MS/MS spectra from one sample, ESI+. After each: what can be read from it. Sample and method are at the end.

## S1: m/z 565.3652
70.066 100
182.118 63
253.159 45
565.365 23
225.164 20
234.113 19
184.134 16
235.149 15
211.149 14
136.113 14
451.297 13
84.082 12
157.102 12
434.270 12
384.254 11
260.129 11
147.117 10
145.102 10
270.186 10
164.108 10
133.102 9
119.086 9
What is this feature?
Small ions: 164.108 C10H14NO+, 157.102 C12H13+, 147.117 C11H15+, 145.102 C11H13+, 136.113 C9H14N+, 133.102 C10H13+, 119.086 C9H11+, 84.082 C5H10N+. No confident formula. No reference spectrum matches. Retention time: 882 s.

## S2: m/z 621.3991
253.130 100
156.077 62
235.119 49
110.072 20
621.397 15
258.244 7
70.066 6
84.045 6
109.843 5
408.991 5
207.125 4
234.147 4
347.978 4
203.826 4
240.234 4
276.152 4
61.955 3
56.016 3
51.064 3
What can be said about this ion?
Small ions: 156.077 C6H10N3O2+, 110.072 C5H8N3+, 84.045 C4H6NO+. Possible markers: 110.072 (histidine immonium). No confident formula. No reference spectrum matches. Retention time: 885 s.

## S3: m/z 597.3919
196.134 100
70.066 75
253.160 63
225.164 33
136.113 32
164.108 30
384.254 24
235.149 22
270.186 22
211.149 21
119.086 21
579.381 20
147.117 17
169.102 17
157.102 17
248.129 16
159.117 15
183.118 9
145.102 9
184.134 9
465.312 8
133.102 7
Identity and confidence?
Best ion formula, uncertain: C35H53N2O6+. Estimated probability 0.88. Retention time: 889 s.
Annotated peaks: m/z 70.066 C4H8N+ | m/z 119.086 C9H11+ | m/z 133.102 C10H13+ | m/z 136.113 C9H14N+ | m/z 145.102 C11H13+ | m/z 147.117 C11H15+ | m/z 157.102 C12H13+ | m/z 159.117 C12H15+ | m/z 164.108 C10H14NO+ | m/z 169.102 C13H13+ | m/z 183.118 C14H15+ | m/z 184.134 C10H18NO2+ | m/z 196.134 C11H18NO2+ | m/z 211.149 C16H19+ | m/z 225.164 C17H21+ | m/z 235.149 C18H19+ | m/z 248.129 C14H18NO3+ | m/z 253.160 C18H21O+ | m/z 270.186 C18H24NO+ | m/z 384.254 C24H34NO3+ | m/z 465.312 C29H41N2O3+ | m/z 579.381 C35H51N2O5+

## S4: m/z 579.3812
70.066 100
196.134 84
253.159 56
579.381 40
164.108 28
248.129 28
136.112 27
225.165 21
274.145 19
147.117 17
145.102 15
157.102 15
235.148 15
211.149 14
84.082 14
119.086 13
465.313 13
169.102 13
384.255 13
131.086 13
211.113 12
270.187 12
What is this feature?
Best ion formula, uncertain: C35H51N2O5+. Estimated probability 0.78. Retention time: 889 s.
Annotated peaks: m/z 70.066 C4H8N+ | m/z 84.082 C5H10N+ | m/z 119.086 C9H11+ | m/z 131.086 C10H11+ | m/z 136.112 C9H14N+ | m/z 145.102 C11H13+ | m/z 147.117 C11H15+ | m/z 157.102 C12H13+ | m/z 164.108 C10H14NO+ | m/z 169.102 C13H13+ | m/z 196.134 C11H18NO2+ | m/z 211.113 C15H15O+ | m/z 211.149 C16H19+ | m/z 225.165 C17H21+ | m/z 235.148 C18H19+ | m/z 248.129 C14H18NO3+ | m/z 253.159 C18H21O+ | m/z 270.187 C18H24NO+ | m/z 274.145 C16H20NO3+ | m/z 384.255 C24H34NO3+ | m/z 465.313 C29H41N2O3+ | m/z 579.381 C35H51N2O5+ precursor

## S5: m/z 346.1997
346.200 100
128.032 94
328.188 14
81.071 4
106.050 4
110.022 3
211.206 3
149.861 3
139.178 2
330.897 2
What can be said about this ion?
Likely formula C18H29NO4 ([M+Na]+, ion C18H29NNaO4+). Estimated probability 0.82. Retention time: 890 s.
Annotated peaks: m/z 81.071 C6H9+ | m/z 128.032 C3H7NNaO3+ | m/z 346.200 C18H29NNaO4+ precursor
Candidates for C18H29NO4 [M+Na]+, with the chance of each: 0.15 CC(C)=CCCC(C)=CCCC(C)=CC(=O)NC(CO)C(=O)O (in silico) | 0.85 not listed

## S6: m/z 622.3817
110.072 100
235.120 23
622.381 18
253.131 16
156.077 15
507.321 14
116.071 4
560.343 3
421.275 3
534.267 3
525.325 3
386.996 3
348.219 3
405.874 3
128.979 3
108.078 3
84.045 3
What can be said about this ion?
Small ions: 156.077 C6H10N3O2+, 110.072 C5H8N3+. Possible markers: 110.072 (histidine immonium). No confident formula. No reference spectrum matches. Retention time: 890 s.

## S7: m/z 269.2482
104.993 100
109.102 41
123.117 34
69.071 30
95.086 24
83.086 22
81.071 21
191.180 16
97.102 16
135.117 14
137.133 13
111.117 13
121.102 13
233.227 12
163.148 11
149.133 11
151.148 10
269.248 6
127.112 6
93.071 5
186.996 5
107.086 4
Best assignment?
Likely formula C17H32O2 ([M+H]+, ion C17H33O2+). Estimated probability 0.72. Retention time: 892 s.
Annotated peaks: m/z 69.071 C5H9+ | m/z 81.071 C6H9+ | m/z 83.086 C6H11+ | m/z 93.071 C7H9+ | m/z 95.086 C7H11+ | m/z 97.102 C7H13+ | m/z 107.086 C8H11+ | m/z 109.102 C8H13+ | m/z 111.117 C8H15+ | m/z 121.102 C9H13+ | m/z 123.117 C9H15+ | m/z 127.112 C8H15O+ | m/z 135.117 C10H15+ | m/z 137.133 C10H17+ | m/z 151.148 C11H19+ | m/z 191.180 C14H23+ | m/z 233.227 C17H29+ | m/z 269.248 C17H33O2+ precursor

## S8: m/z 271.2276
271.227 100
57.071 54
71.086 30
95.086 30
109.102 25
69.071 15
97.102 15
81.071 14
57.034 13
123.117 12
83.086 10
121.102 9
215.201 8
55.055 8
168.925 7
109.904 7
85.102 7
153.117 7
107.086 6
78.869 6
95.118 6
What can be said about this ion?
Likely the lipid MG 13:0 (C16H32O4, [M+H-H2O]+). Estimated probability 0.85. Retention time: 895 s.
Annotated peaks: m/z 55.055 C4H7+ | m/z 57.034 C3H5O+ | m/z 57.071 C4H9+ | m/z 69.071 C5H9+ | m/z 71.086 C5H11+ | m/z 81.071 C6H9+ | m/z 83.086 C6H11+ | m/z 85.102 C6H13+ | m/z 95.086 C7H11+ | m/z 97.102 C7H13+ | m/z 107.086 C8H11+ | m/z 109.102 C8H13+ | m/z 121.102 C9H13+ | m/z 123.117 C9H15+ | m/z 215.201 C13H27O2+ | m/z 271.227 C16H31O3+ precursor

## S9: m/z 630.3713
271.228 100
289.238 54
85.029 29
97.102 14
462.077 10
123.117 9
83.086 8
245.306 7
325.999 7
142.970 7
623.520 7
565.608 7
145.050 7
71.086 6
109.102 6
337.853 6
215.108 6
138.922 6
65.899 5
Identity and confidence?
Best ion formula, uncertain: C28H56NO14+. Retention time: 897 s.
Annotated peaks: m/z 71.086 C5H11+ | m/z 83.086 C6H11+ | m/z 85.029 C4H5O2+ | m/z 97.102 C7H13+ | m/z 109.102 C8H13+ | m/z 123.117 C9H15+ | m/z 145.050 C6H9O4+ | m/z 215.108 C14H15O2+ | m/z 271.228 C16H31O3+ | m/z 289.238 C16H33O4+

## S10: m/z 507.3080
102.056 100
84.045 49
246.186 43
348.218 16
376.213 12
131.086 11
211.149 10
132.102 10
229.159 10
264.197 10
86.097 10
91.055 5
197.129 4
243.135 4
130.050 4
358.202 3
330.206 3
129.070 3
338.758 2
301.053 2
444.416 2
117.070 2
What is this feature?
Best ion formula, uncertain: C27H43N2O7+. Estimated probability 0.71. Retention time: 900 s.
Annotated peaks: m/z 84.045 C4H6NO+ | m/z 86.097 C5H12N+ | m/z 91.055 C7H7+ | m/z 102.056 C4H8NO2+ | m/z 131.086 C10H11+ | m/z 132.102 C6H14NO2+ | m/z 197.129 C10H17N2O2+ | m/z 211.149 C16H19+ | m/z 229.159 C16H21O+ | m/z 246.186 C16H24NO+ | m/z 264.197 C16H26NO2+ | m/z 348.218 C20H30NO4+ | m/z 376.213 C21H30NO5+

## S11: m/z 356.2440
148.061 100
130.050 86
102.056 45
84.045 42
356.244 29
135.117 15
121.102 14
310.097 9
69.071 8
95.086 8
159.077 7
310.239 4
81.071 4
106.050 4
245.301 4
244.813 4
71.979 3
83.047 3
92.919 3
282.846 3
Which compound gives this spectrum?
Tentatively the lipid FA 14:1 amide of glutamic acid (C19H33NO5, [M+H]+). Estimated probability 0.66. Retention time: 903 s.
Annotated peaks: m/z 69.071 C5H9+ | m/z 81.071 C6H9+ | m/z 84.045 C4H6NO+ | m/z 95.086 C7H11+ | m/z 102.056 C4H8NO2+ | m/z 121.102 C9H13+ | m/z 130.050 C5H8NO3+ | m/z 135.117 C10H15+ | m/z 148.061 C5H10NO4+ | m/z 310.239 C18H32NO3+ | m/z 356.244 C19H34NO5+ precursor

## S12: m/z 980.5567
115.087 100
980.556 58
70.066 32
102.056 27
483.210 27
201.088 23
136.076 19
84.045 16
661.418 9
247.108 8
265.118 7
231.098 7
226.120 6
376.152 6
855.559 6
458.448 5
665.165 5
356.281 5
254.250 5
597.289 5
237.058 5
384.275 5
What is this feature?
Best ion formula, uncertain: C47H78N7O15+. Estimated probability 0.58. Retention time: 903 s.
Annotated peaks: m/z 70.066 C4H8N+ | m/z 84.045 C4H6NO+ | m/z 102.056 C4H8NO2+ | m/z 115.087 C5H11N2O+ | m/z 136.076 C8H10NO+ | m/z 201.088 C8H13N2O4+ | m/z 226.120 C10H16N3O3+ | m/z 231.098 C9H15N2O5+ | m/z 247.108 C13H15N2O3+ | m/z 254.250 C16H32NO+ | m/z 384.275 C21H38NO5+ | m/z 458.448 C30H56N3+ | m/z 980.556 C47H78N7O15+ precursor

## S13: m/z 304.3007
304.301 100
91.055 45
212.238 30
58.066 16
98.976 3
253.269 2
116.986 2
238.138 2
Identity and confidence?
Likely Benzododecinium, CCCCCCCCCCCC[N+](C)(C)Cc1ccccc1 or a close isomer (C21H38N, [M]+). Class: Benzene and substituted derivatives. Estimated probability 0.86. Retention time: 905 s.
Annotated peaks: m/z 58.066 C3H8N+ | m/z 91.055 C7H7+ | m/z 212.238 C14H30N+ | m/z 304.301 C21H38N+ precursor
Candidates for C21H38N [M]+, with the chance of each: 0.86 Benzododecinium, CCCCCCCCCCCC[N+](C)(C)Cc1ccccc1 | 0.14 not listed

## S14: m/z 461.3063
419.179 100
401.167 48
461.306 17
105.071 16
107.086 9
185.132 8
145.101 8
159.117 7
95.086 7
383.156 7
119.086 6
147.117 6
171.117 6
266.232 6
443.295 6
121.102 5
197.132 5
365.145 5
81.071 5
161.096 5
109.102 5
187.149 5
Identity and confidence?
Small ions: 159.117 C12H15+, 147.117 C11H15+, 145.101 C11H13+, 121.102 C9H13+, 119.086 C9H11+, 107.086 C8H11+, 105.071 C8H9+, 95.086 C7H11+, 81.071 C6H9+. No confident formula. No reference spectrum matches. Retention time: 906 s.

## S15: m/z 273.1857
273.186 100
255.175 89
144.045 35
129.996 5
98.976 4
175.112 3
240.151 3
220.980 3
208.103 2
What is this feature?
Tentatively Galaxolidone, CC1COC(=O)c2cc3c(cc21)C(C)(C)C(C)C3(C)C (C18H24O2, [M+H]+). Estimated probability 0.69. Retention time: 906 s.
Annotated peaks: m/z 255.175 C18H23O+ | m/z 273.186 C18H25O2+ precursor
Candidates for C18H24O2 [M+H]+, with the chance of each: 0.69 Galaxolidone, CC1COC(=O)c2cc3c(cc21)C(C)(C)C(C)C3(C)C | 0.31 not listed

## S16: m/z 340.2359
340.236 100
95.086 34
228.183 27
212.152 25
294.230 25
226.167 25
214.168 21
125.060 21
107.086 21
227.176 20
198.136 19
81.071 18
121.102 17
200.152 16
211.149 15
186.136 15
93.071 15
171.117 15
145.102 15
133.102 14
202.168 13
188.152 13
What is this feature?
Precursor loses CH2O2 to 294.230. Small ions: 171.117 C13H15+, 145.102 C11H13+, 133.102 C10H13+, 125.060 C7H9O2+, 121.102 C9H13+, 107.086 C8H11+, 95.086 C7H11+, 93.071 C7H9+, 81.071 C6H9+. No confident formula. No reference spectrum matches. Retention time: 907 s.

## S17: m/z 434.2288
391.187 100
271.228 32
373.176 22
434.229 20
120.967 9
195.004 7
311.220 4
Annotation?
Likely the lipid LPE 13:0 (C18H38NO7P, [M+Na]+). Estimated probability 0.83. Retention time: 908 s.
Annotated peaks: m/z 195.004 C3H9NaO6P+ | m/z 271.228 C16H31O3+ | m/z 373.176 C16H31NaO6P+ | m/z 391.187 C16H33NaO7P+ | m/z 434.229 C18H38NNaO7P+ precursor

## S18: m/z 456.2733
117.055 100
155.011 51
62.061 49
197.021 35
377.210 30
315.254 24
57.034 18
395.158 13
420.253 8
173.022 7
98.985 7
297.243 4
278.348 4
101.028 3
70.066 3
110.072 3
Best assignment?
Precursor loses C2H8NO4P to 315.254. Small ions: 117.055 C5H9O3+. No confident formula. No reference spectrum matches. Retention time: 912 s.

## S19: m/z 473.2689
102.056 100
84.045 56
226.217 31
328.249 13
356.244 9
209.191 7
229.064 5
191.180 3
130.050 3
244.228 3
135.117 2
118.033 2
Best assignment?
Ranked ion formulas (unconfirmed): C23H41N2O6S+ 0.62. If C23H41N2O6S+: fragment formulas: 356.244 C19H34NO5+, 328.249 C18H34NO4+, 229.064 C9H13N2O3S+, 226.217 C14H28NO+, 209.191 C14H25O+, 102.056 C4H8NO2+, 84.045 C4H6NO+. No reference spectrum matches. Retention time: 916 s.

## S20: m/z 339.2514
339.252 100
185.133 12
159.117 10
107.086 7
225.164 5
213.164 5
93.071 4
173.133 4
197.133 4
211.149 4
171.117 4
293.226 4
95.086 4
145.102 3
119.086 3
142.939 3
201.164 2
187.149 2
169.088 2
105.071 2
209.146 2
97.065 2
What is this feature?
Small ions: 119.086 C9H11+, 107.086 C8H11+, 105.071 C8H9+, 97.065 C6H9O+, 95.086 C7H11+, 93.071 C7H9+. No confident formula. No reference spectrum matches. Retention time: 918 s.

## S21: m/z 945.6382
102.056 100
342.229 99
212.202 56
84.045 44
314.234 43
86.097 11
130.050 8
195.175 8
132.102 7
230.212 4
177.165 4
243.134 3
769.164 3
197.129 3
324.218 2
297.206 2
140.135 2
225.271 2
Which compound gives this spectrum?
Best ion formula, uncertain: C48H89N4O14+. This ion alone may not settle the call. Estimated probability 0.63. Retention time: 921 s.
Annotated peaks: m/z 84.045 C4H6NO+ | m/z 86.097 C5H12N+ | m/z 102.056 C4H8NO2+ | m/z 130.050 C5H8NO3+ | m/z 132.102 C6H14NO2+ | m/z 195.175 C13H23O+ | m/z 212.202 C13H26NO+ | m/z 230.212 C13H28NO2+ | m/z 314.234 C17H32NO4+ | m/z 342.229 C18H32NO5+

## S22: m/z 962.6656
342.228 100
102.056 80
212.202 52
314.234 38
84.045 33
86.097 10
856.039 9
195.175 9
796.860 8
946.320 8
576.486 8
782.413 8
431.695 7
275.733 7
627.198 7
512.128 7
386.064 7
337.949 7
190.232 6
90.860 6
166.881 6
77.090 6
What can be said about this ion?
Likely formula C24H44N2O7 ([2M+NH4]+, ion C48H92N5O14+). This ion alone may not settle the call. Estimated probability 0.81. Retention time: 923 s.
Annotated peaks: m/z 84.045 C4H6NO+ | m/z 86.097 C5H12N+ | m/z 102.056 C4H8NO2+ | m/z 195.175 C13H23O+ | m/z 212.202 C13H26NO+ | m/z 314.234 C17H32NO4+ | m/z 342.228 C18H32NO5+ | m/z 386.064 C17H12N3O8+

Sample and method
Organism or sample type: Bacillus amyloliquefaciens
Acquired on: Q Exactive
Preparation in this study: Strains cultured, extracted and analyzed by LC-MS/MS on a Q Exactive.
Strain: GZYCT-4
Study: Tiny Earth JGI strains Batch 1
